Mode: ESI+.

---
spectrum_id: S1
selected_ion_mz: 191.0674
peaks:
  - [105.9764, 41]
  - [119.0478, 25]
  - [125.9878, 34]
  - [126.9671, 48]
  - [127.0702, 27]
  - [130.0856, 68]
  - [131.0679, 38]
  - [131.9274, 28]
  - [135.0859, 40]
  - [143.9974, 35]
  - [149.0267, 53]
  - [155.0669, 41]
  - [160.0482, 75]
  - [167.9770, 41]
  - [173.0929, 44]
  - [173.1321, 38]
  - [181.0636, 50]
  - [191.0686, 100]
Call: Ion formula probably C9H12NaO3+. Another ion of the same compound would help confirm this. Retention 68 s.

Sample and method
Listed for the study as a whole: Homo sapiens, environmental samples
Acquired on: maXis
Preparation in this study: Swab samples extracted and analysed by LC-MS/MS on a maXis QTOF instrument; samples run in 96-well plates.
Material: house floor surface
Data set: Amazon skin and environmental samples
